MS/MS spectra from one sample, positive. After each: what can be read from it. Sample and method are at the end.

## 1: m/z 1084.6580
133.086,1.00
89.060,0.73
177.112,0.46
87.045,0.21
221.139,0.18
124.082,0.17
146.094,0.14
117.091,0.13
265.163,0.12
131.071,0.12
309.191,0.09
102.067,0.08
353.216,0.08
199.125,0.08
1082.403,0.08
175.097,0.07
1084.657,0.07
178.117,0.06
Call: By mass alone: 131.071 C6H11O3+, 117.091 C6H13O2+, 89.060 C4H9O2+, 87.045 C4H7O2+. Eluted at 274 s.

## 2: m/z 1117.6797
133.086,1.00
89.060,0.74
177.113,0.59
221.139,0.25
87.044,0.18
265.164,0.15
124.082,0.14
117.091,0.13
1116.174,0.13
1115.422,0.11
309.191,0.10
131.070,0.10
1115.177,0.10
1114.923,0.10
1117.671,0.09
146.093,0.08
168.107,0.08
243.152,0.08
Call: By mass alone: 117.091 C6H13O2+, 89.060 C4H9O2+, 87.044 C4H7O2+. Eluted at 274 s.

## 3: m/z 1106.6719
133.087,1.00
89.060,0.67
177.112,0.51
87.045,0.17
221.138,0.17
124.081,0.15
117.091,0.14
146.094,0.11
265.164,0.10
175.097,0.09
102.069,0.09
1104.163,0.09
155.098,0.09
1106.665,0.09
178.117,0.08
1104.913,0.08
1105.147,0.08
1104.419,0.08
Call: By mass alone: 117.091 C6H13O2+, 89.060 C4H9O2+. Eluted at 275 s.

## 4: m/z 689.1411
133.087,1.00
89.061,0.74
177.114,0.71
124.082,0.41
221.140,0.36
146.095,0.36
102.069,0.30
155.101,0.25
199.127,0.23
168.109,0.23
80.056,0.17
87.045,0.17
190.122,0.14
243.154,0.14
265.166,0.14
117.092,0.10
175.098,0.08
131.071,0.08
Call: By mass alone: 146.095 C10H12N+, 131.071 C6H11O3+, 87.045 C4H7O2+. Eluted at 277 s.

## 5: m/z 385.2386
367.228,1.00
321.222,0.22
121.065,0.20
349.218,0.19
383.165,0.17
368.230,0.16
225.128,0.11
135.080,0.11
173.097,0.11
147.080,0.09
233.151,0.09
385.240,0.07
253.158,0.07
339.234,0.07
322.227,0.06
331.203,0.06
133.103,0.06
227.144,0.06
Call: C24H33O4+; most likely C24H32O4 as [M+H]+. No structure assigned. Eluted at 279 s.

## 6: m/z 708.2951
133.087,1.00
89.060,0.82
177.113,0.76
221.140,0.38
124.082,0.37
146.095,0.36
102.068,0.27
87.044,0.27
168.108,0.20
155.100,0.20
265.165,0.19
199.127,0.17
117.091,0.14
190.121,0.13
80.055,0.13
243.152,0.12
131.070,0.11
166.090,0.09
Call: By mass alone: 117.091 C6H13O2+, 89.060 C4H9O2+, 87.044 C4H7O2+. Eluted at 279 s.

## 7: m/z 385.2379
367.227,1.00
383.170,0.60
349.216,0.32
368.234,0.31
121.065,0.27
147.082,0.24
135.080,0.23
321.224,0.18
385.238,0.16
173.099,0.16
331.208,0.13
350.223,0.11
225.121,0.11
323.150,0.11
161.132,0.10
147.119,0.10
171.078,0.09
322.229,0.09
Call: C24H33O4+; most likely C24H32O4 as [M+H]+. No structure assigned. This scan alone may not settle the call. (p = 0.78). Eluted at 280 s.
Candidates for C24H32O4 [M+H]+, with the chance of each: 27% CC12CCC(=O)C=C1C=CC1C2CCC2(C)C1C1CCC1C2(O)CCC(=O)O | 9% CC(CCC(=O)O)C1CCC2C3C=CC4=CC(=O)CCC4(C)C3CC(=O)C12C | 6% CC12CCC(=O)C=C1C1CC1C1C2CCC2(C)C1C1CC1C2(O)CCC(=O)O | 3% CC12CCC3C4CCC(=O)C=C4C4(CC4)CC3C1C1CC1C2(O)CCC(=O)O | 55% none of these
Peak formulas, by exact mass: m/z 385.238 precursor | m/z 368.234 C24H32O3+• | m/z 367.227 C24H31O3+ | m/z 350.223 C24H30O2+• | m/z 349.216 C24H29O2+ | m/z 161.132 C12H17+ | m/z 135.080 C9H11O+ | m/z 121.065 C8H9O+

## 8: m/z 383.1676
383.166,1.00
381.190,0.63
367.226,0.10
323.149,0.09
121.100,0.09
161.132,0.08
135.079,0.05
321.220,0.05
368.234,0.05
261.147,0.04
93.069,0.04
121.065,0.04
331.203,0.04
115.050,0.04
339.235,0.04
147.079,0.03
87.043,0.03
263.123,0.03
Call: Best ion formula, uncertain: C17H28NaO8+. This scan alone may not settle the call. Eluted at 281 s.

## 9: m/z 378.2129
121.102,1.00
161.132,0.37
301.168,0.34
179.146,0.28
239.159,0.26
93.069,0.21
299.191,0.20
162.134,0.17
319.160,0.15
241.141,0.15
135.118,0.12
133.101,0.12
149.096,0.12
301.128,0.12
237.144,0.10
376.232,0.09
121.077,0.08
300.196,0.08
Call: Best ion formula, uncertain: C17H32NO8+. This scan alone may not settle the call. Eluted at 282 s.

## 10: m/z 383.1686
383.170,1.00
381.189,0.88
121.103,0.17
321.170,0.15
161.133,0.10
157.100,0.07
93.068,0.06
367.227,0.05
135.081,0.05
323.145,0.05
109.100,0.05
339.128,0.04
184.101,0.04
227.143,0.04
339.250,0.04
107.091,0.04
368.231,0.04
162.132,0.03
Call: By mass alone: 161.133 C12H17+, 135.081 C9H11O+, 109.100 C8H13+. Eluted at 282 s.

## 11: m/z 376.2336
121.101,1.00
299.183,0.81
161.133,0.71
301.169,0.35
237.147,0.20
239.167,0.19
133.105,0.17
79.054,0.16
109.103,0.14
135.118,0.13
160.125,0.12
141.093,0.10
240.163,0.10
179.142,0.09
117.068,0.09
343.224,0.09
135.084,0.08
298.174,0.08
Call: C18H34NO7+; most likely C18H30O7 as [M+NH4]+. No structure assigned. This scan alone may not settle the call. (p = 0.89). Eluted at 282 s.
Peak formulas, by exact mass: m/z 299.183 C16H27O5+ | m/z 239.167 C17H21N+• | m/z 161.133 C12H17+ | m/z 160.125 C12H16+• | m/z 121.101 C9H13+ | m/z 79.054 C6H7+

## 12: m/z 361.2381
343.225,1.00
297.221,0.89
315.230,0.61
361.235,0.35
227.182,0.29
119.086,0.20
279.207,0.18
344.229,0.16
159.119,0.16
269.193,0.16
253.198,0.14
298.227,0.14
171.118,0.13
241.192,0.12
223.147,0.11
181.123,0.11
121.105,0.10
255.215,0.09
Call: Ion formula C22H33O4+; adduct and structure open. This scan alone may not settle the call. (p = 0.92). Eluted at 283 s.
Peak formulas, by exact mass: m/z 361.235 precursor | m/z 343.225 C22H31O3+ | m/z 315.230 C21H31O2+ | m/z 297.221 C21H29O+ | m/z 181.123 C11H17O2+ | m/z 119.086 C9H11+

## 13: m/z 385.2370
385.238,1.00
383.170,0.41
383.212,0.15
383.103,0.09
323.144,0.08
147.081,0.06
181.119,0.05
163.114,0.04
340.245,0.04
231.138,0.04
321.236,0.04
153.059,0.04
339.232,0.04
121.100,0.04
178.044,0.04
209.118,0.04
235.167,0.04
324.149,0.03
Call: Best ion formula, uncertain: C24H33O4+. Eluted at 284 s.

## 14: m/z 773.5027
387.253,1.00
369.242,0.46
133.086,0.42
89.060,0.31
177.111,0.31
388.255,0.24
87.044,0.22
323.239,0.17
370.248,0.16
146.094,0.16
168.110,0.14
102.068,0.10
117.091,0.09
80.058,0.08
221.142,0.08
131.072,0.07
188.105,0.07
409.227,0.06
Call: Best ion formula, uncertain: C48H69O8+. This scan alone may not settle the call. (p = 0.64). Eluted at 287 s.
Peak formulas, by exact mass: m/z 387.253 C24H35O4+ | m/z 369.242 C24H33O3+ | m/z 117.091 C6H13O2+ | m/z 87.044 C4H7O2+

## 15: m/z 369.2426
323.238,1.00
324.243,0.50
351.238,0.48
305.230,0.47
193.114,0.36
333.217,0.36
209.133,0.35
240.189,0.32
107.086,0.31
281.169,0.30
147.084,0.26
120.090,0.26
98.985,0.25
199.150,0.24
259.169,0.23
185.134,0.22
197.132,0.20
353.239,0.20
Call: Losses from the precursor: CH2O2 to 323.238. Eluted at 288 s.

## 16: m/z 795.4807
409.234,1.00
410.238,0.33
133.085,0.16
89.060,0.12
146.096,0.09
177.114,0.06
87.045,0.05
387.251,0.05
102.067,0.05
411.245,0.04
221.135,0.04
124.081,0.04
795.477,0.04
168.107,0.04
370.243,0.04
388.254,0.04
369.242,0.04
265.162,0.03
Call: Best ion formula, uncertain: C48H68NaO8+. This ion alone may not settle the call. (p = 0.54). Eluted at 288 s.

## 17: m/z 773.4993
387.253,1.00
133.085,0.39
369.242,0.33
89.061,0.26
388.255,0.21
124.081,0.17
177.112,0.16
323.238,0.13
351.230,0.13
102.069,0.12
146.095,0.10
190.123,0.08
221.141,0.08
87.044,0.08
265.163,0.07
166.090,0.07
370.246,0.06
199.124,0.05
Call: Ion formula C48H69O8+; adduct and structure open. This scan alone may not settle the call. (p = 0.92). Eluted at 289 s.
Peak formulas, by exact mass: m/z 387.253 C24H35O4+ | m/z 369.242 C24H33O3+ | m/z 351.230 C24H31O2+ | m/z 323.238 C23H31O+ | m/z 265.163 C12H25O6+ | m/z 87.044 C4H7O2+

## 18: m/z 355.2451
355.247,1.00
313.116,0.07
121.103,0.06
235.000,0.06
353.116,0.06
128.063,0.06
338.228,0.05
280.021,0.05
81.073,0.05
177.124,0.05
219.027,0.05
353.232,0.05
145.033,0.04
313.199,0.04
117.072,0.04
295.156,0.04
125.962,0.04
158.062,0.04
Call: Best ion formula, uncertain: C18H36NaO5+. This ion alone may not settle the call. Eluted at 290 s.

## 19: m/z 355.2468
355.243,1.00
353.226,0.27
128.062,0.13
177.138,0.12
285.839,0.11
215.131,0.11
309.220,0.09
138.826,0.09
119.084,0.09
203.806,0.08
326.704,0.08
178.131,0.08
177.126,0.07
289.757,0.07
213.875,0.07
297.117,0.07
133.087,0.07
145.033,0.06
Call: Best ion formula, uncertain: C18H36NaO5+. This ion alone may not settle the call. Eluted at 291 s.

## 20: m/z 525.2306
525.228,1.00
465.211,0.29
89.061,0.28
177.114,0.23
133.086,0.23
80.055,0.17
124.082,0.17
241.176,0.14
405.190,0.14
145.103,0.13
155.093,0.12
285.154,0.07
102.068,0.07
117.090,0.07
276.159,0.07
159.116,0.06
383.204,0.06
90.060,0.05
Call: Best ion formula, uncertain: C24H38NaO11+. Eluted at 291 s.

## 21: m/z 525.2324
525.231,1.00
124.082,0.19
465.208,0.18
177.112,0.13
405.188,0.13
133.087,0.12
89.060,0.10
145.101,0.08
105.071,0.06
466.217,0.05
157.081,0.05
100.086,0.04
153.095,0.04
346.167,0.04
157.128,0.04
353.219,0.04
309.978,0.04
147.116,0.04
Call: Best ion formula, uncertain: C24H38NaO11+. This scan alone may not settle the call. Eluted at 292 s.

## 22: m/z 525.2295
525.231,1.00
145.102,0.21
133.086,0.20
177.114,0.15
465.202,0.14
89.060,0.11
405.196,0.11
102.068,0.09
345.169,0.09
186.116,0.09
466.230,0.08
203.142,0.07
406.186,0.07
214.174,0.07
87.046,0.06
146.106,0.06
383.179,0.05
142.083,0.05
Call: Best ion formula, uncertain: C24H38NaO11+. This scan alone may not settle the call. Eluted at 293 s.

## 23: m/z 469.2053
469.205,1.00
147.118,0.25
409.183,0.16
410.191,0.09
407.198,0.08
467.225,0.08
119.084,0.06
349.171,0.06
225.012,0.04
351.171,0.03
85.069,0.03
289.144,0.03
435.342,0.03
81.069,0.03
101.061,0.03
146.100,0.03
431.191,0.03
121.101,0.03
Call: Best ion formula, uncertain: C21H34NaO10+. This scan alone may not settle the call. Eluted at 294 s.

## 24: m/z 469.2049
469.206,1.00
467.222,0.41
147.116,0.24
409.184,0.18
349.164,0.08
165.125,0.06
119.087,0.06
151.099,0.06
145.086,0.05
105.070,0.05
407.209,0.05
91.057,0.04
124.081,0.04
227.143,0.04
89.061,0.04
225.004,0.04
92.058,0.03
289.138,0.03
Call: Best ion formula, uncertain: C21H34NaO10+. (p = 0.54). Eluted at 296 s.
Peak formulas, by exact mass: m/z 469.206 precursor | m/z 409.184 C19H30NaO8+ | m/z 349.164 C19H25O6+ | m/z 227.143 C16H19O+ | m/z 225.004 C9H5O7+ | m/z 165.125 C9H18NaO+ | m/z 147.116 C11H15+ | m/z 145.086 C7H13O3+ | m/z 105.070 C8H9+

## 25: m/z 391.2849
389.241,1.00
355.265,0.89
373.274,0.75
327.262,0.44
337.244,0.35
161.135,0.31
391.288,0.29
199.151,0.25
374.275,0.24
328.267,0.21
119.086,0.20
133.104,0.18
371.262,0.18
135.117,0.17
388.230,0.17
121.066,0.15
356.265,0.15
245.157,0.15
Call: Ion formula C24H39O4+; adduct and structure open. Some main peaks are unassigned, so the spectrum may be mixed. Eluted at 296 s.

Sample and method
Species: Homo sapiens
Acquired on: maXis impact HD
Sample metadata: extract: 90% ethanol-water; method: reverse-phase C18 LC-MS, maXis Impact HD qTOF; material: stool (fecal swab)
Study: American Gut Phase 1 - Metabolomics
Repository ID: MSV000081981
